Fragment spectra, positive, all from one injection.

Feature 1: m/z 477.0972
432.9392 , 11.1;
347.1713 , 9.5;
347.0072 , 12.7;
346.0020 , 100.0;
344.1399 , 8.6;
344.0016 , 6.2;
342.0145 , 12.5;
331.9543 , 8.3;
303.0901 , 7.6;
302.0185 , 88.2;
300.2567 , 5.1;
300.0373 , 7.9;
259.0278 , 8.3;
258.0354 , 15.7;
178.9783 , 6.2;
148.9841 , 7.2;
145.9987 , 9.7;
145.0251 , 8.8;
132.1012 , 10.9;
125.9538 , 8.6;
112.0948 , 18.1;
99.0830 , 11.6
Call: Ranked ion formulas (unconfirmed): C14H23N4NaO11P+, score 0.15. Eluted at 2.2 min.

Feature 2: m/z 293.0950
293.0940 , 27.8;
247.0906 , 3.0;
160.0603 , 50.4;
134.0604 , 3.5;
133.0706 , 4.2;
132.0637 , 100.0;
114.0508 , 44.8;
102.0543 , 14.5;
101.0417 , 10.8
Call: [M+H]+ of C10H16N2O8, probably EDTA, O=C(O)CN(CCN(CC(=O)O)CC(=O)O)CC(=O)O. Eluted at 2.9 min.
Structure candidates for C10H16N2O8 [M+H]+, most likely first: 0.90 EDTA, O=C(O)CN(CCN(CC(=O)O)CC(=O)O)CC(=O)O; 0.10 none of these
Peak formulas, by exact mass: 293.0940 = C10H17N2O8+ (precursor); 160.0603 = C6H10NO4+ from *CCN(CC(=O)O)CC(=O)O; 132.0637 = C5H10NO3+; 102.0543 = C4H8NO2+

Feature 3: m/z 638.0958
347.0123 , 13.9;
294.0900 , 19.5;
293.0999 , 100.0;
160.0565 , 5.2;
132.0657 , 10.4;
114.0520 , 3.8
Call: Not annotated. Eluted at 3.9 min.

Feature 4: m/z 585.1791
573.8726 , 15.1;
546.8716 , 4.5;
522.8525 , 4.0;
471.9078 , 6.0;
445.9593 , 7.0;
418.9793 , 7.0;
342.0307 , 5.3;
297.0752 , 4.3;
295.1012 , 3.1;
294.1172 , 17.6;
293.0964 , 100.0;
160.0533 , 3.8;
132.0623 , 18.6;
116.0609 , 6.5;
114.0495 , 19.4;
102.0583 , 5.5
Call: Ion formula probably C20H33N4O16+. This scan alone may not settle the call. Eluted at 4.1 min.
Peak formulas, by exact mass: 342.0307 = C9H12NO13+; 294.1172 = C11H20NO8+; 293.0964 = C10H17N2O8+

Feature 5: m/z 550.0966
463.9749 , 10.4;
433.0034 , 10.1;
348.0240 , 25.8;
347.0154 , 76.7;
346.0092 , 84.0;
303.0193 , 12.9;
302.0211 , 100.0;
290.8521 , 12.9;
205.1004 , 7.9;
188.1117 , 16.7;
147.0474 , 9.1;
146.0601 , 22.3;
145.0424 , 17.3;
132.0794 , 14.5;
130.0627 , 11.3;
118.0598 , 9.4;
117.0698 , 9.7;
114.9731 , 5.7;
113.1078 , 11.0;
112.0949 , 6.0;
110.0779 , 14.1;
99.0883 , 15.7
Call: Small ions: 117.0698 C9H9+, 113.1078 C6H13N2+. Eluted at 4.5 min.

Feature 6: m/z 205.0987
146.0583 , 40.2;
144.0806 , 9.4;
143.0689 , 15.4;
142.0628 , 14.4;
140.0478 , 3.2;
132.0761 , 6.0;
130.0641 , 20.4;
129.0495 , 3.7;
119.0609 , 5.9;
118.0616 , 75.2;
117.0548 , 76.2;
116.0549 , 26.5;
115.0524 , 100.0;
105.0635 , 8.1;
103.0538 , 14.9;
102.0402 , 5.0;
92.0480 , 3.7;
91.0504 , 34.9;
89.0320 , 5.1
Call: Small ions: 144.0806 C10H10N+, 103.0538 C8H7+. Eluted at 4.5 min.

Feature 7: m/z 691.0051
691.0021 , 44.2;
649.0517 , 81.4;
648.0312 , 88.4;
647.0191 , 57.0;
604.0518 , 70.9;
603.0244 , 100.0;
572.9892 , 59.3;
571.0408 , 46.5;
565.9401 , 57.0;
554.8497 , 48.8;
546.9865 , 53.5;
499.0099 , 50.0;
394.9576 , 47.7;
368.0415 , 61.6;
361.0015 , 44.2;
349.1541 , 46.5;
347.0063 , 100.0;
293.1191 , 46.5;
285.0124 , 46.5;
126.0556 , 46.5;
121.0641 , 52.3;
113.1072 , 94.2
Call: Losses from the precursor: CO2 to 647.0191. Small ions: 113.1072 C6H13N2+. Eluted at 5.4 min.

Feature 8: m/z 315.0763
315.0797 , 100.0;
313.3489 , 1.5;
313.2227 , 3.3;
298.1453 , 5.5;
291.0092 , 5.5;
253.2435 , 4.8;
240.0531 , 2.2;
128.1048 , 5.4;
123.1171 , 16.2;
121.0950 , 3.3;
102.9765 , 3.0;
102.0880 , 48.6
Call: The ion is C10H16N2NaO8+. This ion alone may not settle the call. Eluted at 5.7 min.

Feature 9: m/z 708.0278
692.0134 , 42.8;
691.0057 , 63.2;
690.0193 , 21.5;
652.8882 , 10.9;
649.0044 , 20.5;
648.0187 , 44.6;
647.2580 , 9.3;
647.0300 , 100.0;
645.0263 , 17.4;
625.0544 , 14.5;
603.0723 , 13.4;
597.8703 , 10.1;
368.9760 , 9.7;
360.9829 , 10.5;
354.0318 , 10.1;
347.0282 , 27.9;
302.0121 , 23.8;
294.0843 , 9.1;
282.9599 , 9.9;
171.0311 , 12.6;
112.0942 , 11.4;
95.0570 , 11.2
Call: Losses from the precursor: NH3 to 691.0057, H2O to 690.0193. Eluted at 6.4 min.

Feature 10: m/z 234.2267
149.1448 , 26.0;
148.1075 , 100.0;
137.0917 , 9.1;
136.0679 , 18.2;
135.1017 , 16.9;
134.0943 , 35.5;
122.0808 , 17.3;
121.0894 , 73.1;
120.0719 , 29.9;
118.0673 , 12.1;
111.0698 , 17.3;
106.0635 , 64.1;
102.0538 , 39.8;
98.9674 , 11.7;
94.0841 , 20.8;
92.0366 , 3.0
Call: Not annotated. Eluted at 7.7 min.

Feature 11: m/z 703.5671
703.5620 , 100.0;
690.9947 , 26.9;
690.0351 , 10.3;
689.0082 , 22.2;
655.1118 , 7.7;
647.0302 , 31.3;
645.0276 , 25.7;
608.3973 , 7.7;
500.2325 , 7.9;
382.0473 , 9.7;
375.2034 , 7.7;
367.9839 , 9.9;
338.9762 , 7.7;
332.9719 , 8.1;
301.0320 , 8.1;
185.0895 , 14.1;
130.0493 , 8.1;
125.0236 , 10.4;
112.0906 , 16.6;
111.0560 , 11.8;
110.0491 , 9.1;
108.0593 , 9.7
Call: Small ions: 130.0493 C5H8NO3+, 125.0236 C6H5O3+, 111.0560 C5H7N2O+. Eluted at 7.7 min.

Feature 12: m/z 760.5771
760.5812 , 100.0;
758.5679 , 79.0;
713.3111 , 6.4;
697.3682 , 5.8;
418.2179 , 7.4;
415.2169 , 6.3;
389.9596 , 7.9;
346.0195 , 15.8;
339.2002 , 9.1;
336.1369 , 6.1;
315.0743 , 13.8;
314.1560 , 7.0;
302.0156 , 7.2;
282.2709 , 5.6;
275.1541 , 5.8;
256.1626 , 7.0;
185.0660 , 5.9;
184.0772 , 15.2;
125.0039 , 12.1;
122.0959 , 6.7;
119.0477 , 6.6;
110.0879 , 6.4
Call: Ion formula probably C42H83NO8P+. Eluted at 8.0 min.

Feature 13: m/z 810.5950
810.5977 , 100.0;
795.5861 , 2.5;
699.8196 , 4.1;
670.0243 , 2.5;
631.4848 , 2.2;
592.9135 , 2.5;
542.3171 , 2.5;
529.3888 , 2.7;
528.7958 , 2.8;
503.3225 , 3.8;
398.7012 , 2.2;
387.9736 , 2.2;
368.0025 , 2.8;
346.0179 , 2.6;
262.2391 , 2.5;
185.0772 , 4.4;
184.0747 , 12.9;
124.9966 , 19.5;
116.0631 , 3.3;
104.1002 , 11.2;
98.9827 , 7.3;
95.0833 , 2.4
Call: The ion is C46H85NO8P+. Eluted at 8.6 min.

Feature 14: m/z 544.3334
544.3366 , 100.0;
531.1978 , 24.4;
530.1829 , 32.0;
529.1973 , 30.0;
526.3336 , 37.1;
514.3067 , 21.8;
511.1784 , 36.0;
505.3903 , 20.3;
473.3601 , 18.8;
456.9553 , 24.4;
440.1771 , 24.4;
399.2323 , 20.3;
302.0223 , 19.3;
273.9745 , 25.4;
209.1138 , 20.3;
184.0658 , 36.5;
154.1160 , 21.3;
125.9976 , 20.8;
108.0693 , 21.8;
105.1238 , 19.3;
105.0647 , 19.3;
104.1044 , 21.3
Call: Small ions: 105.0647 C3H9N2O2+. Eluted at 8.7 min.

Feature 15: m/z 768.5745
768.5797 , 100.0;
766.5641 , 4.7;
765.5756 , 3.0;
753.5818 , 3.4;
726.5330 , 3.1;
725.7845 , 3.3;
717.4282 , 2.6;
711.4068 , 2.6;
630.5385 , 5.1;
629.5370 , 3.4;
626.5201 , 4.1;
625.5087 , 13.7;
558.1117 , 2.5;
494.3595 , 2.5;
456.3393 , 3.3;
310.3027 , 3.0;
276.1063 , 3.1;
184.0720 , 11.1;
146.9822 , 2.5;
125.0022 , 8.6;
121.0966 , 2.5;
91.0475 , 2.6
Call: Losses from the precursor: C3H6 to 726.5330. Eluted at 8.9 min.

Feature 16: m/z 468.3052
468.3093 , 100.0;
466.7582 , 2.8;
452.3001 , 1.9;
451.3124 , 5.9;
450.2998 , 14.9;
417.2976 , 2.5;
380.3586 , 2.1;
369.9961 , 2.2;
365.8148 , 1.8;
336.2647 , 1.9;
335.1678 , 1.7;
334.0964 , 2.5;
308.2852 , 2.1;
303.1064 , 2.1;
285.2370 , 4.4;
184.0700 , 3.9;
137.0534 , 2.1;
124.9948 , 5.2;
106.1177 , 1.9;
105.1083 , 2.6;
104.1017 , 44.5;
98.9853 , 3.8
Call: The ion is C22H47NO7P+. Eluted at 9.0 min.

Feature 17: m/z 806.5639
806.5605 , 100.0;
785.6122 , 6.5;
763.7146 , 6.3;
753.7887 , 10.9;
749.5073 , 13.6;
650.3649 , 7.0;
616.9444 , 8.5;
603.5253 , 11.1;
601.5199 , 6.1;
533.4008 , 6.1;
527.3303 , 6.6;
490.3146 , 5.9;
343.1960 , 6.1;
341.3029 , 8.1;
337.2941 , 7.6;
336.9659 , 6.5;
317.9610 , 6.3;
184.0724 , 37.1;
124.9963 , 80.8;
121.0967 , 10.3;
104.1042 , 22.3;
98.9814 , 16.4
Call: Ion formula probably C46H81NO8P+. Eluted at 9.0 min.

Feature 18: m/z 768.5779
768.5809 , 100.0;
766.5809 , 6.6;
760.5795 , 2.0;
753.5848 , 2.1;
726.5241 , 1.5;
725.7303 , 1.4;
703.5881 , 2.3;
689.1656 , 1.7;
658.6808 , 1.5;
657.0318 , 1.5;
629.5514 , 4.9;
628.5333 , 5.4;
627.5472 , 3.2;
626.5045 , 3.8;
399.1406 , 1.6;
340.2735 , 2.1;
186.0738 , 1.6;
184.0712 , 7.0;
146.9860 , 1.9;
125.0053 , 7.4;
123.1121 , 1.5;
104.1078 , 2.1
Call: Ion formula probably C44H83NO7P+. This scan alone may not settle the call. Eluted at 9.5 min.

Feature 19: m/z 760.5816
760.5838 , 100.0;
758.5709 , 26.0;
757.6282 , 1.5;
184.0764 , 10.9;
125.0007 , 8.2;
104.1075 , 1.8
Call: The ion is C42H83NO8P+. Eluted at 9.6 min.

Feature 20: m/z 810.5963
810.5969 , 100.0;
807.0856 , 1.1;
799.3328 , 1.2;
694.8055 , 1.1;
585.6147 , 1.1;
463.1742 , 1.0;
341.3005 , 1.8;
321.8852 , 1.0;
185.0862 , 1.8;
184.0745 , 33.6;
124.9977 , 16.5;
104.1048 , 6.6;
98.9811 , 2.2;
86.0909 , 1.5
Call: A weak lead: PC 38:4, C46H84NO8P, [M+H]+. This scan alone may not settle the call. Eluted at 9.7 min.
Peak formulas, by exact mass: 810.5969 = C46H85NO8P+ (precursor); 184.0745 = C12H10NO+

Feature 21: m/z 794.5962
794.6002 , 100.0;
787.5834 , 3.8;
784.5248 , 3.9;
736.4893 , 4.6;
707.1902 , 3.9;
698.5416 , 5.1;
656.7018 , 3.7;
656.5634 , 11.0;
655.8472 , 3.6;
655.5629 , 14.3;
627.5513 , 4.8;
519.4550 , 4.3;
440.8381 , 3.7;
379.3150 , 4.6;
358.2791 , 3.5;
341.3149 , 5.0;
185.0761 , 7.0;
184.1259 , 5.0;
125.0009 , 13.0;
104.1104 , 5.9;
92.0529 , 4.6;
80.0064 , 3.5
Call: Ion formula probably C46H85NO7P+. This scan alone may not settle the call. Eluted at 10.0 min.

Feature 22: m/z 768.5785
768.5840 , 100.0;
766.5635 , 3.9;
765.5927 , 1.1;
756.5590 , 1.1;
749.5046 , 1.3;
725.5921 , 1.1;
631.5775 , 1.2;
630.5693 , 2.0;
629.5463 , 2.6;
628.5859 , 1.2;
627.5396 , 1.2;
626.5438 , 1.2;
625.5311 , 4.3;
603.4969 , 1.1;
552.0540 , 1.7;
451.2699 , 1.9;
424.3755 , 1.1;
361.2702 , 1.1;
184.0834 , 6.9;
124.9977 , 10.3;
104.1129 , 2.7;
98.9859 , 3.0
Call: Ion formula probably C44H83NO7P+. This scan alone may not settle the call. Eluted at 10.0 min.

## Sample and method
Source: Homo sapiens
Instrument: micrOTOF-Q II
Study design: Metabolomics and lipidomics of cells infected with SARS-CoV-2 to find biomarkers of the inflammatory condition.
Method: HPLC-MS, micrOTOF-Q II
Project: Study on the metabolomics and lipidomics approach of cells infected by SARS-CoV-2 virus (Brazil)
Keywords: mass spectrometry, metabolomics, lipidomics, SARS-CoV-2
